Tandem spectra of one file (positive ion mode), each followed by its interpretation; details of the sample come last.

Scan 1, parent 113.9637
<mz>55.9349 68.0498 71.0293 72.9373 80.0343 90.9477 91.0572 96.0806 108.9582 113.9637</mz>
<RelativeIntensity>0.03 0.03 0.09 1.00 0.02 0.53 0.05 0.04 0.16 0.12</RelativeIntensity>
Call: Reads as iron adduct ion (FeC2H4NO+). (p = 0.97). tR 1.6 min.

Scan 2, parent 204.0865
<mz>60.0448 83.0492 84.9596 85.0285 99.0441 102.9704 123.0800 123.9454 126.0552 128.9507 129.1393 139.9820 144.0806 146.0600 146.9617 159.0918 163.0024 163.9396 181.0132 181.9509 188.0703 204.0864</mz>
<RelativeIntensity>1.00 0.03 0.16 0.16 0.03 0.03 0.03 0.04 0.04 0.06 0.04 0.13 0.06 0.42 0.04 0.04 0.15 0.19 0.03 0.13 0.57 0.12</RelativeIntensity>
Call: The ion is C8H14NO5+. This scan alone may not settle the call. Some main peaks are unassigned, so the spectrum may be mixed. tR 1.4 min.

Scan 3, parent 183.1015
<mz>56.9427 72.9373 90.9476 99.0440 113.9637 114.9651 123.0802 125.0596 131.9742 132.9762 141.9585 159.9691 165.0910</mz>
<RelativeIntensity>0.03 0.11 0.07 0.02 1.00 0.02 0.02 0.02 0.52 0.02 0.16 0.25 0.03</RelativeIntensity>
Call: Likely inorganic or metal-containing ion. (p = 0.80). tR 1.6 min.

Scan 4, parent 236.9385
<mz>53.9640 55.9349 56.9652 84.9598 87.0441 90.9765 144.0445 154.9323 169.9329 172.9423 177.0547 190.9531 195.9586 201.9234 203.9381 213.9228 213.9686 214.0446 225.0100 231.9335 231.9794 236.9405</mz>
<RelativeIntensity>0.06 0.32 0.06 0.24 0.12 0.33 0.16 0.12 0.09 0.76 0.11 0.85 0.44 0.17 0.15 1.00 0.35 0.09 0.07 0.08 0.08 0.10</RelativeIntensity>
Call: Likely inorganic or metal-containing ion. (p = 0.80). tR 1.7 min.

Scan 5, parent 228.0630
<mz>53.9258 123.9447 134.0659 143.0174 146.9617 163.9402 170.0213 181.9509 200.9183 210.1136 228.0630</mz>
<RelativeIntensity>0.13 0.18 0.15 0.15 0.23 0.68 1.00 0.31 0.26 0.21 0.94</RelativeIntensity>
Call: Likely inorganic or metal-containing ion. This scan alone may not settle the call. (p = 0.78). tR 1.5 min.

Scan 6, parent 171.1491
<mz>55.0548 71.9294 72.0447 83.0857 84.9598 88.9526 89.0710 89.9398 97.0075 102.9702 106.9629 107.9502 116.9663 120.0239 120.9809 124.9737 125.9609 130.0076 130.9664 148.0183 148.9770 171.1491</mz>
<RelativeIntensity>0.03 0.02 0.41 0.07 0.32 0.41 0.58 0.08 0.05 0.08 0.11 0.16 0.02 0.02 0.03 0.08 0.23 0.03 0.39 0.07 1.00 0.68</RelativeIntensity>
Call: Tentative composition C9H19N2O+. Some main peaks are unassigned, so the spectrum may be mixed. tR 1.6 min.

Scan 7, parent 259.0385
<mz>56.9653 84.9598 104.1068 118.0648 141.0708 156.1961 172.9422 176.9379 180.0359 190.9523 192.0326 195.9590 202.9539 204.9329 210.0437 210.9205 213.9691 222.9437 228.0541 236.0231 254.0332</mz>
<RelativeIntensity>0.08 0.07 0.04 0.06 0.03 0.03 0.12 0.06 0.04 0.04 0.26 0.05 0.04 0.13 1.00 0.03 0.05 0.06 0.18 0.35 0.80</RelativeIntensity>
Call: Likely metal adduct ion. (p = 0.66). tR 1.5 min.

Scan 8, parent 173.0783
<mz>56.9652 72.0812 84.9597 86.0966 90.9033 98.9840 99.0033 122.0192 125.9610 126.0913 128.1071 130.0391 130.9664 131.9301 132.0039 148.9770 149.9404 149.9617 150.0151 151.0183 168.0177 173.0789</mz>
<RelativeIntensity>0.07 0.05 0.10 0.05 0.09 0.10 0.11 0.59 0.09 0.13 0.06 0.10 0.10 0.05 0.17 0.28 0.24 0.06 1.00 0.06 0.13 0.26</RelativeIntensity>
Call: Tentative composition C6H14NaO4+. Another ion of the same compound would help confirm this. Some main peaks are unassigned, so the spectrum may be mixed. tR 1.5 min.

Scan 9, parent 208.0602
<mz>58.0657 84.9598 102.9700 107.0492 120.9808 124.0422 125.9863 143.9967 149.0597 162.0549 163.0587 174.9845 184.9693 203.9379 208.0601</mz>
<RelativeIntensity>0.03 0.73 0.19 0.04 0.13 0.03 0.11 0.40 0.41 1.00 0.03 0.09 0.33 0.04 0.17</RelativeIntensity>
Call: Reads as calcium adduct ion (CaC4H14N3O4+). (p = 0.60). tR 1.5 min.

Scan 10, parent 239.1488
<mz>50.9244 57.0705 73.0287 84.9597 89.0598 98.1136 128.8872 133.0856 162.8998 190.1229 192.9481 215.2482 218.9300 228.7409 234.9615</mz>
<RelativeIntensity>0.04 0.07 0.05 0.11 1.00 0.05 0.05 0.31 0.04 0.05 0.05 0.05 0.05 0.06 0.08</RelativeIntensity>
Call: [M+H]+ of C10H22O6; best candidate, uncertain: pentaethylene glycol, OCCOCCOCCOCCOCCO. (p = 0.70). tR 1.7 min.
Peak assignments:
- 133.0856: C6H13O3+
- 89.0598: C4H9O2+
- 73.0287: C3H5O2+
- 57.0705: C4H9+
Possible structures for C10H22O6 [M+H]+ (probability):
- 70% pentaethylene glycol, OCCOCCOCCOCCOCCO
- 30% something else

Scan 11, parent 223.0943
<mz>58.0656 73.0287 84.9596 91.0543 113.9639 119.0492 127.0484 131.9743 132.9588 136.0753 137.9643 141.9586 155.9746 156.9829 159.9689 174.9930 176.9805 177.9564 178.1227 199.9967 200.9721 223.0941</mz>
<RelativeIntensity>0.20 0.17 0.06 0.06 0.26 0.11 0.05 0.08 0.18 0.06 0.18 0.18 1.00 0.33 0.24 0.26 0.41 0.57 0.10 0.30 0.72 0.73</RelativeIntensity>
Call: Tentative composition C10H16NaO4+. This spectrum alone may not be enough to confirm it. Some main peaks are unassigned, so the spectrum may be mixed. tR 1.5 min.

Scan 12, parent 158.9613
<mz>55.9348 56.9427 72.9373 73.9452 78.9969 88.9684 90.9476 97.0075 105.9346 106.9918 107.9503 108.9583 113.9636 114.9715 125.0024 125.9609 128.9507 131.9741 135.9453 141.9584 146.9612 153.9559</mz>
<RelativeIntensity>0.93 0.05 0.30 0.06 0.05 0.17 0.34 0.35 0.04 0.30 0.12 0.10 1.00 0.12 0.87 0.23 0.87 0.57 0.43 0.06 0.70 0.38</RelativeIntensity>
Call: Likely inorganic or metal-containing ion. (p = 0.80). tR 1.6 min.

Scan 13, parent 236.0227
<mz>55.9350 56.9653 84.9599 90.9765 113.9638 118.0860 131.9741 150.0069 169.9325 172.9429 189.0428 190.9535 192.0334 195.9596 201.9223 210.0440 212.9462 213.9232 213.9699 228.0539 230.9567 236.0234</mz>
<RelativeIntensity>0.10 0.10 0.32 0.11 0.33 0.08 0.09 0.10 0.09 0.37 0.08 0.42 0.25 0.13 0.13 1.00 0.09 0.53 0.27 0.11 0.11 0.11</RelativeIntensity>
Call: Likely inorganic or metal-containing ion. (p = 0.80). tR 1.5 min.

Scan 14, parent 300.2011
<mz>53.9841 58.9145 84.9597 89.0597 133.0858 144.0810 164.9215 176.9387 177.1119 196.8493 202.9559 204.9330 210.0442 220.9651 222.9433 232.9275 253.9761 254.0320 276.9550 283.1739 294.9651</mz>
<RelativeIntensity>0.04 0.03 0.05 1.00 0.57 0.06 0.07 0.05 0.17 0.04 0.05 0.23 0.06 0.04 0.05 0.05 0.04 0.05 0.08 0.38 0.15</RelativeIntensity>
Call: [M+NH4]+ of C12H26O7, probably Hexaethylene glycol, OCCOCCOCCOCCOCCOCCO. (p = 0.79). tR 1.7 min.
Peak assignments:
- 133.0858: C6H13O3+ (*CCOCCOCCO)
- 89.0597: C4H9O2+ (*CCOCCO)
Possible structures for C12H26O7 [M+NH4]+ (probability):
- 79% Hexaethylene glycol, OCCOCCOCCOCCOCCOCCO
- 21% something else

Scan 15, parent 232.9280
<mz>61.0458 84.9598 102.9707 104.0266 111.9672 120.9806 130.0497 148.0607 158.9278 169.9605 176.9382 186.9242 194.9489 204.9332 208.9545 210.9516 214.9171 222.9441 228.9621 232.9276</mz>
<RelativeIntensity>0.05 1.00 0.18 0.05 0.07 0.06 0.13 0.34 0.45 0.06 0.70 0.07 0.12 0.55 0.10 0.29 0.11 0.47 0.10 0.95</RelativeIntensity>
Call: Likely inorganic or metal-containing ion. (p = 0.80). tR 1.6 min.

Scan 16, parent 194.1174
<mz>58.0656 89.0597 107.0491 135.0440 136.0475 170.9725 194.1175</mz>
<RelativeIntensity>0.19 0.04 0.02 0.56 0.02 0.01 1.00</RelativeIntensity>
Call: [M]+ of C11H16NO2; best candidate, uncertain: (4-carboxyphenyl)methyl-trimethylazanium, C[N+](C)(C)Cc1ccc(C(=O)O)cc1. (p = 0.58). tR 1.6 min.
Peak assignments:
- 194.1175: C11H16NO2+ (precursor)
- 135.0440: C8H7O2+ (loss of C3H9N)
- 107.0491: C7H7O+ (loss of C4H9NO)
- 58.0656: C3H8N+
Possible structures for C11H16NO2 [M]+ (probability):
- 58% (4-carboxyphenyl)methyl-trimethylazanium, C[N+](C)(C)Cc1ccc(C(=O)O)cc1
- 6% (3-carboxyphenyl)methyl-trimethylazanium, C[N+](C)(C)Cc1cccc(C(=O)O)c1
- 36% something else

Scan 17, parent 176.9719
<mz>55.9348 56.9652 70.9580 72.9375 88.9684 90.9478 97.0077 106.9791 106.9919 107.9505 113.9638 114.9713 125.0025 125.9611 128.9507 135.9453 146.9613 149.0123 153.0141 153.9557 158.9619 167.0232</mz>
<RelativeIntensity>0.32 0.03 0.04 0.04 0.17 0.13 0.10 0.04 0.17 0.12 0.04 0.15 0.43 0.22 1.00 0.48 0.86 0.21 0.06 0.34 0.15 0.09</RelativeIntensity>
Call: Likely inorganic or metal-containing ion. (p = 0.80). tR 1.7 min.

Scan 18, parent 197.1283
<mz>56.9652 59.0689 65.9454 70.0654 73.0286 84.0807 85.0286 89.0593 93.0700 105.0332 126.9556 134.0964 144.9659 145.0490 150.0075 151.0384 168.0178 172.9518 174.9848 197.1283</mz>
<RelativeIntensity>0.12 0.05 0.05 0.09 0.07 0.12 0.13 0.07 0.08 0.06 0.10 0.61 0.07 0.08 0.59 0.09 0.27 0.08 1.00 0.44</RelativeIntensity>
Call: Tentative composition C10H17N2O2+. Some main peaks are unassigned, so the spectrum may be mixed. tR 1.5 min.

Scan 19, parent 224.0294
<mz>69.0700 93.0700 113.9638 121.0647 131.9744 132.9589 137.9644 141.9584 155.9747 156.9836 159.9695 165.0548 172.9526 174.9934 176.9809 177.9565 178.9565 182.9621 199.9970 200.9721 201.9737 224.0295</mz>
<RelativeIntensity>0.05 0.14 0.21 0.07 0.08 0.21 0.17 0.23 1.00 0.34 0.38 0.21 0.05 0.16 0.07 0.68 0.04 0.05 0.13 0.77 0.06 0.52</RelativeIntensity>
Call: Likely inorganic or metal-containing ion. (p = 0.80). tR 1.6 min.

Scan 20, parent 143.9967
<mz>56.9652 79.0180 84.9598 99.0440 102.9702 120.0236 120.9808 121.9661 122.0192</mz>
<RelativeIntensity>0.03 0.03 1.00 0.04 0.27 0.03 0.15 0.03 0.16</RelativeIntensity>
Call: Likely inorganic or metal-containing ion. (p = 0.80). tR 1.7 min.

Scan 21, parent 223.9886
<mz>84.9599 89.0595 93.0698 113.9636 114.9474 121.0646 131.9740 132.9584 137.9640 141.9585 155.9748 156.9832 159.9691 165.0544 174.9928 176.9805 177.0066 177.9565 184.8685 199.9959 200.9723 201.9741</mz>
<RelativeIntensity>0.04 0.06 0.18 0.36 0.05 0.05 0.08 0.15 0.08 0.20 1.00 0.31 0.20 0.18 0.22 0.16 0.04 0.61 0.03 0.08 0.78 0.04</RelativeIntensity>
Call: Likely inorganic or metal-containing ion. (p = 0.80). tR 1.7 min.

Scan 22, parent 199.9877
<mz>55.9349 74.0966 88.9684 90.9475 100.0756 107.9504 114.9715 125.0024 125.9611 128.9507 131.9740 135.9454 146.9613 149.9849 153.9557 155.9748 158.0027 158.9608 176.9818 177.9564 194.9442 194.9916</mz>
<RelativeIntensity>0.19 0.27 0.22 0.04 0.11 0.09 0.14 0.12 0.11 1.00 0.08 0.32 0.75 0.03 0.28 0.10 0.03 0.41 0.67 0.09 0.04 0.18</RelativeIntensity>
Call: Likely inorganic or metal-containing ion. (p = 0.80). tR 1.7 min.
